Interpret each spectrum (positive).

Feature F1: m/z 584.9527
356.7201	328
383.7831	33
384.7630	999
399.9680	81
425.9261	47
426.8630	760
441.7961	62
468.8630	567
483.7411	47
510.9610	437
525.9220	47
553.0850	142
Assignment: Likely inorganic or metal-containing ion. Eluted at 37.4 min.

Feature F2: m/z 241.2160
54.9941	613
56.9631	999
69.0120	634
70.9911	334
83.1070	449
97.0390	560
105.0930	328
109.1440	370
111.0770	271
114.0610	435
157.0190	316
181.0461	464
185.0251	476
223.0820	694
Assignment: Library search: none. Formula: undetermined. Eluted at 37.4 min.

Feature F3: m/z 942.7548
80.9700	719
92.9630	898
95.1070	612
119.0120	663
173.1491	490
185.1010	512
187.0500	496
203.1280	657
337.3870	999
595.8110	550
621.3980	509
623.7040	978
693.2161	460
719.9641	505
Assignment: Tentative composition C61H100NO6+. Much of the strong signal is not assigned to this ion. Eluted at 37.4 min.

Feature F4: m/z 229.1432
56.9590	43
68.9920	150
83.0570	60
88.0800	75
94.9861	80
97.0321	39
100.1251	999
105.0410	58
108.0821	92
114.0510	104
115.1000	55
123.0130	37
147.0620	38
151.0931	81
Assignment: Tentative composition C12H21O4+. Eluted at 37.4 min.

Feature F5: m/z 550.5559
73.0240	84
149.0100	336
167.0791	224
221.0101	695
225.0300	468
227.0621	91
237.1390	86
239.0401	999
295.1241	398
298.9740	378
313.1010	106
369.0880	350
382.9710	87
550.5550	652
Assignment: Tentative composition C36H72NO2+. Another ion of the same compound would help confirm this. Much of the strong signal is not assigned to this ion. Eluted at 37.4 min.

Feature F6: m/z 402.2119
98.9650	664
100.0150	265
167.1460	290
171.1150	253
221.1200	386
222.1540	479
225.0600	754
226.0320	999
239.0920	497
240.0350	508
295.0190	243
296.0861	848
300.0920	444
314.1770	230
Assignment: Likely siloxane background ion. A better scan would help confirm this. Eluted at 37.4 min.

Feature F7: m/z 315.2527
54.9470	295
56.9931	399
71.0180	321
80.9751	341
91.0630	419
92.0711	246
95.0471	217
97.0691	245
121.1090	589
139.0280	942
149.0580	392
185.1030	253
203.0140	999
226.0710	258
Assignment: Ion formula C18H35O4+; adduct and structure open. A better scan would help confirm this. Much of the strong signal is not assigned to this ion. Eluted at 37.3 min.

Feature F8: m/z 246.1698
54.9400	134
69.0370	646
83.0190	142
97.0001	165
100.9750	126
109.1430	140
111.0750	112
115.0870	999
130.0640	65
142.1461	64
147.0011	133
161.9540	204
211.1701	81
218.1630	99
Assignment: Tentative composition C12H24NO4+. Much of the strong signal is not assigned to this ion. Eluted at 37.4 min.

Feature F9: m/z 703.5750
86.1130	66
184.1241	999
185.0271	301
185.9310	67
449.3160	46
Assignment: Tentative composition C39H80N2O6P+. Eluted at 37.4 min.

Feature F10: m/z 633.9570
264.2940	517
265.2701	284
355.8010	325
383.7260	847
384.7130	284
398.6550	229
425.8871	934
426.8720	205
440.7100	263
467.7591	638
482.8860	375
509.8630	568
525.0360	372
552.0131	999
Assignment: Likely inorganic or metal-containing ion. Eluted at 37.4 min.

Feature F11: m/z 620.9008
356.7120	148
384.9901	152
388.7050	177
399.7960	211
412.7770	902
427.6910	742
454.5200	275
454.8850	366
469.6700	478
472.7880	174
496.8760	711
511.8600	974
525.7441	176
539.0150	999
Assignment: Likely inorganic or metal-containing ion. Eluted at 37.4 min.

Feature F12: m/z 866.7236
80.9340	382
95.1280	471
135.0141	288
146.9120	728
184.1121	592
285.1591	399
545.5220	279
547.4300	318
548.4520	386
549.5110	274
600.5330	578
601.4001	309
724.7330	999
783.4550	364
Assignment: Ion formula C55H96NO6+; adduct and structure open. Much of the strong signal is not assigned to this ion. Eluted at 37.4 min.

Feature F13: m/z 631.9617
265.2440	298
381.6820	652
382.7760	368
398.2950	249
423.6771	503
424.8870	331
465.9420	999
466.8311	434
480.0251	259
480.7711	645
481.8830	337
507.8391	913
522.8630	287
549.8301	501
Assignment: Likely inorganic or metal-containing ion. Eluted at 37.4 min.

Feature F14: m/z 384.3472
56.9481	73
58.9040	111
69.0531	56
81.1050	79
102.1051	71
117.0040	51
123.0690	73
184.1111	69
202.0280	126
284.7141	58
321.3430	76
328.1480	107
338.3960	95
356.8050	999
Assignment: Tentative composition C23H46NO3+. Much of the strong signal is not assigned to this ion. Eluted at 37.4 min.

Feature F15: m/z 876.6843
86.0980	62
104.0091	37
125.1321	38
147.0760	40
184.0361	999 = C4H11NO5P+
305.9380	52
450.2100	40
577.5861	137
592.3900	32
603.4930	64
749.4401	42
876.6901	125 = C52H95NO7P+ (precursor)
Assignment: A weak lead: PC O-44:6, C52H94NO7P, [M+H]+. A better scan would help confirm this. Eluted at 37.4 min.

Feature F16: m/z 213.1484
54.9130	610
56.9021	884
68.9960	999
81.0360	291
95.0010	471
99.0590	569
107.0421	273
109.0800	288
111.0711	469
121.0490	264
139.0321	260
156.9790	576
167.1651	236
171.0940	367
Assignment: Ion formula C12H21O3+; adduct and structure open. Much of the strong signal is not assigned to this ion. Eluted at 37.4 min.

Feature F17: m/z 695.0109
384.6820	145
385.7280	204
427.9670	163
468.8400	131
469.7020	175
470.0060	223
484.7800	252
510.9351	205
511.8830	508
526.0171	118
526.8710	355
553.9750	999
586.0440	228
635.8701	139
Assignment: Likely inorganic or metal-containing ion. Eluted at 37.3 min.

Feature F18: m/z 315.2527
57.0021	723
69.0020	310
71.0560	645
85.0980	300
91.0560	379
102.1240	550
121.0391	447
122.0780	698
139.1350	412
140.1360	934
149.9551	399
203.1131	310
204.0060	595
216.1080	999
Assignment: Tentative composition C18H35O4+. A better scan would help confirm this. Much of the strong signal is not assigned to this ion. Eluted at 37.4 min.

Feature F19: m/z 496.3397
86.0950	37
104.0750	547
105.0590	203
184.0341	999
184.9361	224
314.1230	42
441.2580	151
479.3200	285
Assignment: Tentative composition C24H51NO7P+. A better scan would help confirm this. Much of the strong signal is not assigned to this ion. Eluted at 37.4 min.

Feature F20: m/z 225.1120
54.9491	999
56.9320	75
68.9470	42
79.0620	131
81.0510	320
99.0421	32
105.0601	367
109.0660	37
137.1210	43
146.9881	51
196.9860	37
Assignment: Ion formula C12H17O4+; adduct and structure open. A better scan would help confirm this. Eluted at 37.4 min.

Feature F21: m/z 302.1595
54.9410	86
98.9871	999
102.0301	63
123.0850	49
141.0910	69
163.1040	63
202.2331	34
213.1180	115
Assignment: Ion formula C14H24NO6+; adduct and structure open. A better scan would help confirm this. Much of the strong signal is not assigned to this ion. Eluted at 37.4 min.

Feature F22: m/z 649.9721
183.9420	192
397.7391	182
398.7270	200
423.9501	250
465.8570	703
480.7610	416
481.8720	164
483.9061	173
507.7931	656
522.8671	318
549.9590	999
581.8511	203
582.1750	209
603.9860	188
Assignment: Likely inorganic or metal-containing ion. Eluted at 37.4 min.

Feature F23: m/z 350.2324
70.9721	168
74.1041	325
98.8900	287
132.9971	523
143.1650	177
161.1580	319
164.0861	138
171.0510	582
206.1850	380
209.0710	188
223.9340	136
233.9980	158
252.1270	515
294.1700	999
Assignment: Tentative composition C20H32NO4+. Much of the strong signal is not assigned to this ion. Eluted at 37.4 min.

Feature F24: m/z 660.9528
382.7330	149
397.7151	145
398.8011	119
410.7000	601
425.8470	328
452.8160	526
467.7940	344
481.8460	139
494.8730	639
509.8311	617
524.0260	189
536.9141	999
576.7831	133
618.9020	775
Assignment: Likely inorganic or metal-containing ion. Eluted at 37.4 min.

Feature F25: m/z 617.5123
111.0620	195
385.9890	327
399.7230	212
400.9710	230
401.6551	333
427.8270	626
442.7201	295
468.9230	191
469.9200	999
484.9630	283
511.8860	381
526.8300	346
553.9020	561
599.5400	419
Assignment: Likely inorganic or metal-containing ion. Eluted at 37.4 min.

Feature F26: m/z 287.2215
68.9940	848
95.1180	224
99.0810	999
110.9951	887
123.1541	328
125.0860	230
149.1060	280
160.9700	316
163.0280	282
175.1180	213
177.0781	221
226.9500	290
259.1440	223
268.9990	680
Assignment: Tentative composition C16H31O4+. Much of the strong signal is not assigned to this ion. Eluted at 37.4 min.

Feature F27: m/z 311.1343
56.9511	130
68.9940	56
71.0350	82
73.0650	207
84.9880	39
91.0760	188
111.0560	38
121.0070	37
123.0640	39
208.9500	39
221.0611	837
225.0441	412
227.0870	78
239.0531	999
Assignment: Likely siloxane background ion. A better scan would help confirm this. Eluted at 37.4 min.

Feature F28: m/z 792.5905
86.0510	48
184.0970	999 = C9H14NO3+
314.3510	88
315.3420	189
493.5091	36
603.6030	34
733.5160	52 = C43H74O7P+ loss of C3H9N
775.3190	74
Assignment: Tentative composition C46H83NO7P+. Eluted at 37.4 min.

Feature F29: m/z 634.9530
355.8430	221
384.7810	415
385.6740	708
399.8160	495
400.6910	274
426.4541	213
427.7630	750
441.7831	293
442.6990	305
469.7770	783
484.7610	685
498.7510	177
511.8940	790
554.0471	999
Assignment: Likely inorganic or metal-containing ion. Eluted at 37.4 min.

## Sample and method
Source: Homo sapiens
Mass spectrometer: Orbitrap Eclipse
Preparation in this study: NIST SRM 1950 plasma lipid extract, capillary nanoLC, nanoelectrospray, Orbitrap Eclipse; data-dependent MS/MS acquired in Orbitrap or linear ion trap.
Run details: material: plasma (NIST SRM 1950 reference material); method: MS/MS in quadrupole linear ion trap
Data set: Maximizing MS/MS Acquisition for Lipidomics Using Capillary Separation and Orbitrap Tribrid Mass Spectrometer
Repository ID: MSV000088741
